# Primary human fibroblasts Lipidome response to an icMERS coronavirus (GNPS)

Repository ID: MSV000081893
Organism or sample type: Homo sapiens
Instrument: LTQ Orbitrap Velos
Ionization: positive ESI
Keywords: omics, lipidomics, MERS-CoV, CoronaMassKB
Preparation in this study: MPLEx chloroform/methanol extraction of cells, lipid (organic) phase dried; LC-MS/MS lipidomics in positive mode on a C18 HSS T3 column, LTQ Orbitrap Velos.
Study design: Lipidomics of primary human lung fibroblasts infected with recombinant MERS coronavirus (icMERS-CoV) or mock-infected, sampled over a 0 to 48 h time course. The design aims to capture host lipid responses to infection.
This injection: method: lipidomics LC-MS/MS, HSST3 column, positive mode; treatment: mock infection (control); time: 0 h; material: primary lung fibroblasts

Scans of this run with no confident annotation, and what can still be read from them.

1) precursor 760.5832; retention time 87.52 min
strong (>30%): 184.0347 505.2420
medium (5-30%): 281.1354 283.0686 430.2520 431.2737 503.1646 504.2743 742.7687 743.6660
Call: Tentatively the lipid PA 39:2 (C42H79O8P, [M+NH4]+).
Peak formulas, by exact mass: 184.0347 = C8H8O5+• | 281.1354 = C15H21O5+ | 430.2520 = C18H41NO8P+ | 431.2737 = C19H44O8P+

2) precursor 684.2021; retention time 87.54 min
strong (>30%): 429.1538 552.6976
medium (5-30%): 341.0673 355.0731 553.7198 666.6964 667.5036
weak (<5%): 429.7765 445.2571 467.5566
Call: Likely siloxane background ion. This scan alone may not settle the call.

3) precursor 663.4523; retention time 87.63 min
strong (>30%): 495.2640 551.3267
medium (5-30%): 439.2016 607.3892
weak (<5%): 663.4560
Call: Likely Tris(2,4-di-tert-butylphenyl)phosphate, CC(C)(C)c1ccc(OP(=O)(Oc2ccc(C(C)(C)C)cc2C(C)(C)C)Oc2ccc(C(C)(C)C)cc2C(C)(C)C)c(C(C)(C)C)c1 or a close isomer (C42H63O4P, [M+H]+).
Peak formulas, by exact mass: 439.2016 = C26H32O4P+ | 495.2640 = C30H40O4P+ | 551.3267 = C34H48O4P+ | 607.3892 = C38H56O4P+ loss of C4H8 | 663.4560 = C42H64O4P+ (precursor)
Candidates for C42H63O4P [M+H]+, with the chance of each: Tris(2,4-di-tert-butylphenyl)phosphate, CC(C)(C)c1ccc(OP(=O)(Oc2ccc(C(C)(C)C)cc2C(C)(C)C)Oc2ccc(C(C)(C)C)cc2C(C)(C)C)c(C(C)(C)C)c1 0.49 | tris(3,5-ditert-butylphenyl) phosphate, CC(C)(C)c1cc(OP(=O)(Oc2cc(C(C)(C)C)cc(C(C)(C)C)c2)Oc2cc(C(C)(C)C)cc(C(C)(C)C)c2)cc(C(C)(C)C)c1 0.04 | not listed 0.47

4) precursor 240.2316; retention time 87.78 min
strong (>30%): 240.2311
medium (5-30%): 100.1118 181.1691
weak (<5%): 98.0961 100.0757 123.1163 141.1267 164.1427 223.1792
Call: Tentative composition C15H30NO+.
Peak formulas, by exact mass: 100.1118 = C6H14N+ | 123.1163 = C9H15+ | 141.1267 = C9H17O+ loss of C6H13N | 240.2311 = C15H30NO+ (precursor)

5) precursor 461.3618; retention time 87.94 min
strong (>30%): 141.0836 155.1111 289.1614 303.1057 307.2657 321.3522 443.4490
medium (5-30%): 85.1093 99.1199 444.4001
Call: Tentative composition C29H49O4+. Much of the strong signal is not assigned to this ion.

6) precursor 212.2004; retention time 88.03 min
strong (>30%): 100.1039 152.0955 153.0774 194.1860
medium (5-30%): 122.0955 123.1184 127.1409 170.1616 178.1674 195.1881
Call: Tentative composition C13H26NO+. Much of the strong signal is not assigned to this ion.

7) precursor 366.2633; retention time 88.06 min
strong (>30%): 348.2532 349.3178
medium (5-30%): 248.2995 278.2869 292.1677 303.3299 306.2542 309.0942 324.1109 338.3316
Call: Ion C21H36NO4+, likely [M+H]+ of C21H35NO4; structure open.
Peak formulas, by exact mass: 292.1677 = C17H24O4+• | 306.2542 = C20H34O2+• | 348.2532 = C21H34NO3+ loss of H2O

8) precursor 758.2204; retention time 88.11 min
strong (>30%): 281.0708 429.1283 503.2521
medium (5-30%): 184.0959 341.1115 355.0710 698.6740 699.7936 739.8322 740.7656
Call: Likely siloxane background ion. This scan alone may not settle the call.

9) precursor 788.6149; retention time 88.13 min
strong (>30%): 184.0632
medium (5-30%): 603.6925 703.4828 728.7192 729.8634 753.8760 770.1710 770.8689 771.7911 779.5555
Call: Tentative composition C44H87NO8P+. Class: Glycerophospholipids.

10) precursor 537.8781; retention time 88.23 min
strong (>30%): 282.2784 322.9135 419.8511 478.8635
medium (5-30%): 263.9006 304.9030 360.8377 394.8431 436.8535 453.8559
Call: Likely inorganic or metal-containing ion.

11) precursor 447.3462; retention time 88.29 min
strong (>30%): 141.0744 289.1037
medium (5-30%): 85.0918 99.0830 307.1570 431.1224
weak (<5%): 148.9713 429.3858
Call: Tentative composition C28H47O4+. Much of the strong signal is not assigned to this ion.

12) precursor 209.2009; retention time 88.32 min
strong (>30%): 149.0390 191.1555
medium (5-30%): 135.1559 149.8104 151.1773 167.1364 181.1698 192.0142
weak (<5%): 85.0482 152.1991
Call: Ion formula C13H25N2+; adduct and structure open. This scan alone may not settle the call. Much of the strong signal is not assigned to this ion.

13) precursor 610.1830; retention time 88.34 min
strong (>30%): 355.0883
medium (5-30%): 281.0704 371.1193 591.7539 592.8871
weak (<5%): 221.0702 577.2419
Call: Likely siloxane background ion. This scan alone may not settle the call.

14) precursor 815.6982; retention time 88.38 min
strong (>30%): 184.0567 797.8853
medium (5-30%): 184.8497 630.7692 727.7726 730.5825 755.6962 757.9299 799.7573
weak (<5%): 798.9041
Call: Tentative composition C47H96N2O6P+. Much of the strong signal is not assigned to this ion.

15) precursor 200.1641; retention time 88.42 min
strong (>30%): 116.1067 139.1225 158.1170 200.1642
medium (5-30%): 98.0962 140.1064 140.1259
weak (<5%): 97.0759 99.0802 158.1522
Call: Ion C11H22NO2+, likely [M+H]+ of C11H21NO2; structure open.
Peak formulas, by exact mass: 98.0962 = C6H12N+ | 116.1067 = C6H14NO+ loss of C5H8O | 140.1064 = C8H14NO+ loss of C3H8O | 158.1170 = C8H16NO2+ loss of C3H6 | 200.1642 = C11H22NO2+ (precursor)

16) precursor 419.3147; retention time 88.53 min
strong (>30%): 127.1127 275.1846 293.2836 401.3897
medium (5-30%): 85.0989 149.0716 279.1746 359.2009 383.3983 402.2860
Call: Tentative composition C26H43O4+. This scan alone may not settle the call.

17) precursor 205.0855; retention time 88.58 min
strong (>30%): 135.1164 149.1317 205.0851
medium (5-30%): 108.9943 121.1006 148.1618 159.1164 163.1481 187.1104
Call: Ion formula C12H13O3+; adduct and structure open. This scan alone may not settle the call.

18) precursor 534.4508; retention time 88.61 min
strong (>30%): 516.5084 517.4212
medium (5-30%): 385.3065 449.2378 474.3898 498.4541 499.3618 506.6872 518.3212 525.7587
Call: Tentative composition C33H60NO4+.

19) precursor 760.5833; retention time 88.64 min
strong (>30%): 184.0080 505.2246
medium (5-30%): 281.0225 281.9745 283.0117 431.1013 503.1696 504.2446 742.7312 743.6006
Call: Ion formula C42H83NO8P+; adduct and structure open.

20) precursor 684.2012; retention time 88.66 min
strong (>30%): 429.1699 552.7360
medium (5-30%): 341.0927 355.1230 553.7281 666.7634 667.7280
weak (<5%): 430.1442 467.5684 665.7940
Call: Likely siloxane background ion. This scan alone may not settle the call.

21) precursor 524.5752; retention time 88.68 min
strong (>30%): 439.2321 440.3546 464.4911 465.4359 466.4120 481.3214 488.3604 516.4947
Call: Tentative composition C35H74NO+. This scan alone may not settle the call.

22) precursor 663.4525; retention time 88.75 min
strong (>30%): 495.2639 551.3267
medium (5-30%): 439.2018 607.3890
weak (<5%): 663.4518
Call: Likely Tris(2,4-di-tert-butylphenyl)phosphate, CC(C)(C)c1ccc(OP(=O)(Oc2ccc(C(C)(C)C)cc2C(C)(C)C)Oc2ccc(C(C)(C)C)cc2C(C)(C)C)c(C(C)(C)C)c1 or a close isomer (C42H63O4P, [M+H]+).
Peak formulas, by exact mass: 439.2018 = C26H32O4P+ | 495.2639 = C30H40O4P+ | 551.3267 = C34H48O4P+ | 607.3890 = C38H56O4P+ loss of C4H8 | 663.4518 = C42H64O4P+ (precursor)
Candidates for C42H63O4P [M+H]+, with the chance of each: Tris(2,4-di-tert-butylphenyl)phosphate, CC(C)(C)c1ccc(OP(=O)(Oc2ccc(C(C)(C)C)cc2C(C)(C)C)Oc2ccc(C(C)(C)C)cc2C(C)(C)C)c(C(C)(C)C)c1 0.49 | tris(3,5-ditert-butylphenyl) phosphate, CC(C)(C)c1cc(OP(=O)(Oc2cc(C(C)(C)C)cc(C(C)(C)C)c2)Oc2cc(C(C)(C)C)cc(C(C)(C)C)c2)cc(C(C)(C)C)c1 0.04 | not listed 0.47

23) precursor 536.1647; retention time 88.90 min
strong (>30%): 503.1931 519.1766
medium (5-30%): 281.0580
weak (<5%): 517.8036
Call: Likely siloxane background ion. This scan alone may not settle the call.

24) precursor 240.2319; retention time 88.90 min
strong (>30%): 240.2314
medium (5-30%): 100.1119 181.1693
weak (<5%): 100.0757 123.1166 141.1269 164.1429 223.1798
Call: Tentative composition C15H30NO+.

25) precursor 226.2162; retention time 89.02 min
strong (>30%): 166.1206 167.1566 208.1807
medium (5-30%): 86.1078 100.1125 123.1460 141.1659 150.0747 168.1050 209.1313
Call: Tentative composition C14H28NO+. Much of the strong signal is not assigned to this ion.

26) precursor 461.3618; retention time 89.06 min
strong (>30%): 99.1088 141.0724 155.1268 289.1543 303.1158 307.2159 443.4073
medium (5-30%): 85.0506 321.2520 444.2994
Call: Tentative composition C29H49O4+. This scan alone may not settle the call. Much of the strong signal is not assigned to this ion.

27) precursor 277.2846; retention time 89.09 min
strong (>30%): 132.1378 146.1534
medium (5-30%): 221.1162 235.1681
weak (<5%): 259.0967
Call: Low-mass fragments fit 146.1534 C8H20NO+, 132.1378 C7H18NO+. No confident formula. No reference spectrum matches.

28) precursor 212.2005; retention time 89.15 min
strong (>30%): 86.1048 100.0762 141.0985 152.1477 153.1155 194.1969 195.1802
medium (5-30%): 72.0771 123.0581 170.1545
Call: Tentative composition C13H26NO+. Much of the strong signal is not assigned to this ion.

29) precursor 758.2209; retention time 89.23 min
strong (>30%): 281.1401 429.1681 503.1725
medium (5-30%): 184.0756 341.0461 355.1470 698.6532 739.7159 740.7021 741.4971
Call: Likely siloxane background ion. This scan alone may not settle the call.

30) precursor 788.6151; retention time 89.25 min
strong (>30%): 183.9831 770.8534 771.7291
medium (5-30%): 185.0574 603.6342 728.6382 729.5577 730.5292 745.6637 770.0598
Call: Tentative composition C44H87NO8P+. This scan alone may not settle the call.

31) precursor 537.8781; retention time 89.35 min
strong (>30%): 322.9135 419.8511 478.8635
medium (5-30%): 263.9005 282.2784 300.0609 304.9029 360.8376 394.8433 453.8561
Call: Likely inorganic or metal-containing ion.

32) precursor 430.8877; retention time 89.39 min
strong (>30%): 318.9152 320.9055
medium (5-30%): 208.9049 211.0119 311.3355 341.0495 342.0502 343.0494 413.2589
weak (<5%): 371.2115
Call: Likely inorganic or metal-containing ion. This scan alone may not settle the call.

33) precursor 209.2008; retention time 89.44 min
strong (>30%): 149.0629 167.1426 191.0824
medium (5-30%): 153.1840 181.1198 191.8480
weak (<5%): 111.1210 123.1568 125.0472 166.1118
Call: Ion formula C13H25N2+; adduct and structure open. This scan alone may not settle the call. Much of the strong signal is not assigned to this ion.

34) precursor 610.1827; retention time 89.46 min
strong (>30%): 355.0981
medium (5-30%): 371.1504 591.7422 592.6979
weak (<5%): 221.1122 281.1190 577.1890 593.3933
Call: Likely siloxane background ion. This scan alone may not settle the call.
